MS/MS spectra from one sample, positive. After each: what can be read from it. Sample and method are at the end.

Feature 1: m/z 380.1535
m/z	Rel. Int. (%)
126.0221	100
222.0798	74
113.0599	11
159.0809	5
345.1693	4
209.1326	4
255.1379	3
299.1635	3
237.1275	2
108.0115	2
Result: Best ion formula, uncertain: C19H26NO5S+. Elutes at 3.5 min.
Assigned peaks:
- 113.0599: C6H9O2+
- 126.0221: C2H8NO3S+
- 159.0809: C11H11O+
- 222.0798: C8H16NO4S+

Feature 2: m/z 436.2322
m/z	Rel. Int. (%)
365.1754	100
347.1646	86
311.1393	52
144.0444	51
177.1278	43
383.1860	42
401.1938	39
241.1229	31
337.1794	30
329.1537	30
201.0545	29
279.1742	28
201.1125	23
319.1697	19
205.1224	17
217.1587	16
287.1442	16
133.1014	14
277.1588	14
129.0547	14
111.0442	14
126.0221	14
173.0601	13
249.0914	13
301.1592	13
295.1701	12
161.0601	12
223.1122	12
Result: Best ion formula, uncertain: C23H34NO7+. Class: Steroids and steroid derivatives. Elutes at 3.6 min.
Assigned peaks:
- 111.0442: C6H7O2+
- 129.0547: C6H9O3+
- 133.1014: C10H13+
- 161.0601: C10H9O2+
- 173.0601: C11H9O2+
- 177.1278: C12H17O+
- 201.0545: C12H9O3+
- 201.1125: C10H17O4+
- 205.1224: C13H17O2+
- 217.1587: C15H21O+
- 223.1122: C16H15O+
- 241.1229: C16H17O2+
- 277.1588: C20H21O+
- 279.1742: C20H23O+
- 287.1442: C21H19O+
- 295.1701: C20H23O2+
- 301.1592: C22H21O+
- 319.1697: C22H23O2+
- 337.1794: C22H25O3+ (loss of CH9NO4)
- 347.1646: C23H23O3+ (loss of H11NO4)
- 365.1754: C23H25O4+ (loss of H9NO3)
- 383.1860: C23H27O5+ (loss of 2 H2O + NH3)

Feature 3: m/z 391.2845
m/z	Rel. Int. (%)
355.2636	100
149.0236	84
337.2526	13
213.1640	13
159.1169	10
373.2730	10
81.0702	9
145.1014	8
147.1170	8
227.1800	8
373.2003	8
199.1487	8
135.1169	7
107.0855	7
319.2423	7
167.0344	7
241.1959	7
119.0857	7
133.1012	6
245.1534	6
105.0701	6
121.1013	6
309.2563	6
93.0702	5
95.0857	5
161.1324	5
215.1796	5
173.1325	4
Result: [M+H]+ of C24H38O4; probably 12-Ketolithocholic acid, CC(CCC(=O)O)C1CCC2C3CCC4CC(O)CCC4(C)C3CC(=O)C12C or a near isomer. Class: Steroids and steroid derivatives. Elutes at 3.7 min.
Assigned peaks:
- 81.0702: C6H9+
- 93.0702: C7H9+
- 95.0857: C7H11+
- 105.0701: C8H9+
- 107.0855: C8H11+
- 119.0857: C9H11+
- 121.1013: C9H13+
- 133.1012: C10H13+
- 135.1169: C10H15+
- 145.1014: C11H13+
- 147.1170: C11H15+
- 149.0236: C8H5O3+
- 159.1169: C12H15+
- 161.1324: C12H17+
- 167.0344: C8H7O4+
- 173.1325: C13H17+
- 199.1487: C15H19+
- 213.1640: C16H21+
- 215.1796: C16H23+
- 227.1800: C17H23+
- 241.1959: C18H25+
- 245.1534: C16H21O2+
- 319.2423: C24H31+ (loss of H8O4)
- 337.2526: C24H33O+ (loss of 3 H2O)
- 355.2636: C24H35O2+ (loss of 2 H2O)
- 373.2730: C24H37O3+ (loss of H2O)
Candidates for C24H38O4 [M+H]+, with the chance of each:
- 12-Ketolithocholic acid, CC(CCC(=O)O)C1CCC2C3CCC4CC(O)CCC4(C)C3CC(=O)C12C, p=0.28
- 3beta-Hydroxy-11-oxo-5beta-cholan-24-oic Acid, CC(CCC(=O)O)C1CCC2C3CCC4CC(O)CCC4(C)C3C(=O)CC12C, p=0.12
- 3alpha,7beta-Dihydroxy-5beta-chol-22-en-24-oic Acid, CC(C=CC(=O)O)C1CCC2C3C(O)CC4CC(O)CCC4(C)C3CCC12C, p=0.06
- 7beta-Hydroxy-12-oxo-5beta-cholan-24-oic Acid, CC(CCC(=O)O)C1CCC2C3C(O)CC4CCCCC4(C)C3CC(=O)C12C, p=0.05
- none of these, p=0.49

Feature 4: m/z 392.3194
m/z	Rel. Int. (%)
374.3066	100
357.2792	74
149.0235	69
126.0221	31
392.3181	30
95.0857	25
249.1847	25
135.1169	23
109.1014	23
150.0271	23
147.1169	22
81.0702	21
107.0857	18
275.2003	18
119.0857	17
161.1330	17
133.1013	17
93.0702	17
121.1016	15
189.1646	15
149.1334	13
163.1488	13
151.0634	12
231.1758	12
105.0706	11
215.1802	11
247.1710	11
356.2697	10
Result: Low-mass fragments fit 163.1488 C12H19+, 161.1330 C12H17+, 149.1334 C11H17+, 147.1169 C11H15+, 135.1169 C10H15+, 133.1013 C10H13+, 121.1016 C9H13+, 119.0857 C9H11+, 109.1014 C8H13+, 107.0857 C8H11+, 105.0706 C8H9+, 95.0857 C7H11+, 93.0702 C7H9+, 81.0702 C6H9+. Elutes at 3.8 min.

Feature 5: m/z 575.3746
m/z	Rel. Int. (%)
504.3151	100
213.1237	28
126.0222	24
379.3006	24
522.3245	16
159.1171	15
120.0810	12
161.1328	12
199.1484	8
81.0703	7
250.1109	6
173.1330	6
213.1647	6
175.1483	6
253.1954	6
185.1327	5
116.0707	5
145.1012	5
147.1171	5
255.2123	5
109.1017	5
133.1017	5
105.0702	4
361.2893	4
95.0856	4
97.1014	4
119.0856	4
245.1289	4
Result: Tentatively CC(CCCC(C)C1CCC2C3C(O)CC4CC(O)CCC4(C)C3CC(O)C12C)C(=O)NCCS(=O)(=O)O or a related isomer (C29H51NO7S, [M+NH4]+). Elutes at 3.5 min.
Assigned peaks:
- 81.0703: C6H9+
- 95.0856: C7H11+
- 97.1014: C7H13+
- 105.0702: C8H9+
- 109.1017: C8H13+
- 116.0707: C5H10NO2+
- 120.0810: C8H10N+
- 126.0222: C2H8NO3S+
- 133.1017: C10H13+
- 145.1012: C11H13+
- 147.1171: C11H15+
- 159.1171: C12H15+
- 161.1328: C12H17+
- 173.1330: C13H17+
- 175.1483: C13H19+
- 185.1327: C14H17+
- 199.1484: C15H19+
- 213.1237: C10H17N2O3+
- 213.1647: C16H21+
- 250.1109: C10H20NO4S+
- 253.1954: C19H25+
- 255.2123: C19H27+
- 504.3151: C29H46NO4S+ (loss of H9NO3)
- 522.3245: C29H48NO5S+ (loss of 2 H2O + NH3)
Candidates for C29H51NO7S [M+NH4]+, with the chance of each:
- CC(CCCC(C)C1CCC2C3C(O)CC4CC(O)CCC4(C)C3CC(O)C12C)C(=O)NCCS(=O)(=O)O, p=0.13
- CC(CCCC(C)C1CCC2C3C(O)CC4CC(O)CC(O)C4(C)C3CCC12C)C(=O)NCCS(=O)(=O)O, p=0.03
- none of these, p=0.84

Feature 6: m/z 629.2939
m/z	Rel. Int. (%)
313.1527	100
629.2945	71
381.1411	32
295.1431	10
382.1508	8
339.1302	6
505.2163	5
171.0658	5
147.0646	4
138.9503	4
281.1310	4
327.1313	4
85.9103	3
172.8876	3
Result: C33H42N4NaO7+; most likely C33H42N4O7 as [M+Na]+. No structure assigned. Class: Tetrapyrroles and derivatives. Elutes at 3.8 min.
Assigned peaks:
- 295.1431: C16H20N2NaO2+
- 313.1527: C16H22N2NaO3+
- 339.1302: C14H19N4O6+
- 629.2945: precursor

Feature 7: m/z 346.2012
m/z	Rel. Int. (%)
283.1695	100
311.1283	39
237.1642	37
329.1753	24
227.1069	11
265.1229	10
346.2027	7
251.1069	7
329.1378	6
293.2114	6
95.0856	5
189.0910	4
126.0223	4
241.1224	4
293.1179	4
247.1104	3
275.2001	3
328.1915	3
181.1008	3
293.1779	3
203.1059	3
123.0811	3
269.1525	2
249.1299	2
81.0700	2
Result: C20H28NO4+; most likely C20H24O4 as [M+NH4]+. No structure assigned. Elutes at 4.0 min.
Assigned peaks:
- 95.0856: C7H11+
- 227.1069: C15H15O2+
- 237.1642: C18H21+
- 251.1069: C17H15O2+ (loss of C3H13NO2)
- 265.1229: C18H17O2+ (loss of C2H11NO2)
- 283.1695: C19H23O2+ (loss of CH5NO2)
- 329.1753: C20H25O4+ (loss of NH3)
- 346.2027: precursor

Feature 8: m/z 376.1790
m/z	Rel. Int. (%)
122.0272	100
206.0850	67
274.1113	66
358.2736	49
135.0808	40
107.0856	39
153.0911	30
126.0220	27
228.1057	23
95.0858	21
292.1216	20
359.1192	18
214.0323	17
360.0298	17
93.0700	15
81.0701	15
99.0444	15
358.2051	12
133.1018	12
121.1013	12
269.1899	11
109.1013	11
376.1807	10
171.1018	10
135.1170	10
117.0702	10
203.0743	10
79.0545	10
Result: Best ion formula, uncertain: C17H30NO6S+. Elutes at 3.9 min.
Assigned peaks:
- 79.0545: C6H7+
- 81.0701: C6H9+
- 93.0700: C7H9+
- 95.0858: C7H11+
- 99.0444: C5H7O2+
- 107.0856: C8H11+
- 109.1013: C8H13+
- 117.0702: C9H9+
- 121.1013: C9H13+
- 122.0272: C3H8NO2S+
- 126.0220: C2H8NO3S+
- 133.1018: C10H13+
- 135.0808: C9H11O+
- 135.1170: C10H15+
- 153.0911: C9H13O2+
- 171.1018: C9H15O3+
- 203.0743: C9H15O3S+
- 206.0850: C8H16NO3S+
- 228.1057: C11H18NO2S+
- 274.1113: C12H20NO4S+
- 292.1216: C12H22NO5S+ (loss of C5H8O)
- 376.1807: precursor

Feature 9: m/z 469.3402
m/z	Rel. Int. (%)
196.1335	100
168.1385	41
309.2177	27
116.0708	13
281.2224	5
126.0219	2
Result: Low-mass fragments fit 168.1385 C10H18NO+, 116.0708 C5H10NO2+. Formula candidates: C27H46N2NaO3+ (score 0.10, explains 100%). Elutes at 3.6 min.

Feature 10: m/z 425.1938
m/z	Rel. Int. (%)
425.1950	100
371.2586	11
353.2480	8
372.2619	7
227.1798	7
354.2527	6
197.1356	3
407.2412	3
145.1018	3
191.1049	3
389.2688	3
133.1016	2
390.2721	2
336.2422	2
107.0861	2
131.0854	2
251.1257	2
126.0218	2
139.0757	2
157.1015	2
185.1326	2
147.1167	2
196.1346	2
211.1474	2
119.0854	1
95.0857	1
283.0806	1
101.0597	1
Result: Best ion formula, uncertain: C23H30NaO6+. Elutes at 3.8 min.

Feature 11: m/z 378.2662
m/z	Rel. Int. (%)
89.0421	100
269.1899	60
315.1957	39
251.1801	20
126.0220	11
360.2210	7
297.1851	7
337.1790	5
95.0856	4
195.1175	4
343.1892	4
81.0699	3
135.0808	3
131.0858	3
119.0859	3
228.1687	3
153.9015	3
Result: Best ion formula, uncertain: C22H36NO4+. This scan alone may not settle the call. Elutes at 4.0 min.
Assigned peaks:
- 95.0856: C7H11+
- 195.1175: C15H15+
- 251.1801: C19H23+
- 269.1899: C19H25O+
- 297.1851: C20H25O2+ (loss of C2H11NO2)
- 315.1957: C20H27O3+ (loss of C2H9NO)

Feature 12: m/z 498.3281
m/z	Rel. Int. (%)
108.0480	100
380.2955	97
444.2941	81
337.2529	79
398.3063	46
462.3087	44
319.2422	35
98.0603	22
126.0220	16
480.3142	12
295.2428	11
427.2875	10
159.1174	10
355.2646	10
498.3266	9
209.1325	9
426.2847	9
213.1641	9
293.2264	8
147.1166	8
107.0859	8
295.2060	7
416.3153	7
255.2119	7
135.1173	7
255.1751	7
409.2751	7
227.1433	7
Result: [M+H]+ of C27H47NO5S; best candidate, uncertain: CC(CCC(=O)NCCS(C)=O)C1CCC2C3C(O)CC4CC(O)CCC4(C)C3CC(O)C12C. Elutes at 3.6 min.
Assigned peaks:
- 98.0603: C5H8NO+
- 107.0859: C8H11+
- 108.0480: C3H10NOS+
- 126.0220: C2H8NO3S+
- 135.1173: C10H15+
- 147.1166: C11H15+
- 159.1174: C12H15+
- 209.1325: C16H17+
- 213.1641: C16H21+
- 227.1433: C16H19O+
- 255.1751: C18H23O+
- 255.2119: C19H27+
- 319.2422: C24H31+
- 337.2529: C24H33O+
- 355.2646: C24H35O2+
- 380.2955: C26H38NO+
- 398.3063: C26H40NO2+
- 416.3153: C26H42NO3+ (loss of CH6O2S)
- 426.2847: C27H40NOS+ (loss of H8O4)
- 427.2875: C24H43O4S+ (loss of C3H5NO)
- 444.2941: C27H42NO2S+ (loss of 3 H2O)
- 480.3142: C27H46NO4S+ (loss of H2O)
- 498.3266: precursor
Candidates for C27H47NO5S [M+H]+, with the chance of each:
- CC(CCC(=O)NCCS(C)=O)C1CCC2C3C(O)CC4CC(O)CCC4(C)C3CC(O)C12C, p=0.56
- none of these, p=0.44

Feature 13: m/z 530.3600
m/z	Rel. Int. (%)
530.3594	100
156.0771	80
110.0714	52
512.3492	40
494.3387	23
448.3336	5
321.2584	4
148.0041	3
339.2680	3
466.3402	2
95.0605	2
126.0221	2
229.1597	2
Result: [M+H]+ of C30H47N3O5; probably His-CDCA, CC(CCC(=O)NC(Cc1cnc[nH]1)C(=O)O)C1CCC2C3C(O)CC4CC(O)CCC4(C)C3CCC12C or a near isomer. Elutes at 3.6 min.
Assigned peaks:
- 110.0714: C5H8N3+
- 156.0771: C6H10N3O2+
- 321.2584: C24H33+
- 448.3336: C29H42N3O+ (loss of CH6O4)
- 494.3387: C30H44N3O3+ (loss of 2 H2O)
- 512.3492: C30H46N3O4+ (loss of H2O)
- 530.3594: precursor

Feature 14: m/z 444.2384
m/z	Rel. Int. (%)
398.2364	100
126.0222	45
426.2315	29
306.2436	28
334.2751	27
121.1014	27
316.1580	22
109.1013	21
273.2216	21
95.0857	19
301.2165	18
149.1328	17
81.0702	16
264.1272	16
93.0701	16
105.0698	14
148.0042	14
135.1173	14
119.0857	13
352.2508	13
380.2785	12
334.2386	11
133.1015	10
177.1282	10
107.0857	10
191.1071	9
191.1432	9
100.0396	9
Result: Low-mass fragments fit 149.1328 C11H17+, 135.1173 C10H15+, 133.1015 C10H13+, 121.1014 C9H13+, 119.0857 C9H11+, 109.1013 C8H13+, 107.0857 C8H11+, 105.0698 C8H9+, 100.0396 C4H6NO2+, 95.0857 C7H11+, 93.0701 C7H9+, 81.0702 C6H9+. Elutes at 3.8 min.

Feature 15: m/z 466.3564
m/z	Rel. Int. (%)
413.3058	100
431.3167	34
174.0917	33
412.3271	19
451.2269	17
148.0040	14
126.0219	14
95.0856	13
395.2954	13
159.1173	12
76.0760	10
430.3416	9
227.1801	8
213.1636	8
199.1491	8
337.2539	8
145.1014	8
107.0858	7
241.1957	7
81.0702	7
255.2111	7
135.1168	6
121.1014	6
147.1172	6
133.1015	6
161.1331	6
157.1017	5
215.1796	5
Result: Low-mass fragments fit 161.1331 C12H17+, 159.1173 C12H15+, 157.1017 C12H13+, 147.1172 C11H15+, 145.1014 C11H13+, 135.1168 C10H15+, 133.1015 C10H13+, 121.1014 C9H13+, 107.0858 C8H11+, 95.0856 C7H11+, 81.0702 C6H9+, 76.0760 C3H10NO+. Elutes at 3.8 min.

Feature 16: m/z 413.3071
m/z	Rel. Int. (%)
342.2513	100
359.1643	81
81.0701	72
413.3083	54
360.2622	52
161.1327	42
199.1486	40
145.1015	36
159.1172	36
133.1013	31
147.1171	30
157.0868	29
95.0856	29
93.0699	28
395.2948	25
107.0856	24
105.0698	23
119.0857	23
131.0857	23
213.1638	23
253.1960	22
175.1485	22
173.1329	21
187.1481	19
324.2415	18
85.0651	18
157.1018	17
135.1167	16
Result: Low-mass fragments fit 173.1329 C13H17+, 161.1327 C12H17+, 159.1172 C12H15+, 157.1018 C12H13+, 157.0868 C8H13O3+, 147.1171 C11H15+, 145.1015 C11H13+, 135.1167 C10H15+, 133.1013 C10H13+, 131.0857 C10H11+, 119.0857 C9H11+, 107.0856 C8H11+, 105.0698 C8H9+, 95.0856 C7H11+, 93.0699 C7H9+, 85.0651 C5H9O+, 81.0701 C6H9+. Elutes at 3.9 min.

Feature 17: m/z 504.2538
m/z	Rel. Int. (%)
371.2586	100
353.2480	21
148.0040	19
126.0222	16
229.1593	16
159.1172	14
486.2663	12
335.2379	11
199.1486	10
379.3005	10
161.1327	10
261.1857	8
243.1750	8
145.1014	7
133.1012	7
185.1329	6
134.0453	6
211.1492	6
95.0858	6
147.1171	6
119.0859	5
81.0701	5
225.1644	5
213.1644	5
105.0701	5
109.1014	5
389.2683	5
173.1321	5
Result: Low-mass fragments fit 161.1327 C12H17+, 159.1172 C12H15+, 147.1171 C11H15+, 145.1014 C11H13+, 133.1012 C10H13+, 119.0859 C9H11+, 95.0858 C7H11+, 81.0701 C6H9+. Formula candidates: C26H38N3O5S+ (score 0.10, explains 89%). Elutes at 3.4 min.

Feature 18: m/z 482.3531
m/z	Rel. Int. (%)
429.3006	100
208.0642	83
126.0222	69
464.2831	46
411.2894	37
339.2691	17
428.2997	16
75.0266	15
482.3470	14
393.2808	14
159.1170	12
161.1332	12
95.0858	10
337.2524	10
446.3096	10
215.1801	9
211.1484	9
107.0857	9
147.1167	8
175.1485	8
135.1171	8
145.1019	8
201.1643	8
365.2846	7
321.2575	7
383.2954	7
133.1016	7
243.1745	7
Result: Low-mass fragments fit 161.1332 C12H17+, 159.1170 C12H15+, 147.1167 C11H15+, 145.1019 C11H13+, 135.1171 C10H15+, 133.1016 C10H13+, 107.0857 C8H11+, 95.0858 C7H11+. Elutes at 3.9 min.

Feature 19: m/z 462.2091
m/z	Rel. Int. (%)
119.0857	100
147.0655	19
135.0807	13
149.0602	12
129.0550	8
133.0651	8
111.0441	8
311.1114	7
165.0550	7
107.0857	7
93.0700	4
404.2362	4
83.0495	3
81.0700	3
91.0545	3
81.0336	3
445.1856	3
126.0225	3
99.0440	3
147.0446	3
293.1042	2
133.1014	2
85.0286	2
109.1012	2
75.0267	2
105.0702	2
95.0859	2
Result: Formula candidates: C19H32N3O10+ (score 0.60, explains 90%); C20H36N3O5S2+ (score 0.36, explains 97%). If right, neutral C19H31N3O10, [M+H]+. If C19H32N3O10+: fragment formulas: 165.0550 C9H9O3+, 149.0602 C9H9O2+, 147.0655 C6H11O4+, 135.0807 C9H11O+, 133.0651 C9H9O+, 129.0550 C6H9O3+, 119.0857 C9H11+, 111.0441 C6H7O2+, 107.0857 C8H11+, 93.0700 C7H9+. Elutes at 4.0 min.

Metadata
Organism or sample type: Mus musculus
Instrument: Q Exactive
Material: feces
Project: IHCair BSH mouse fecal QE
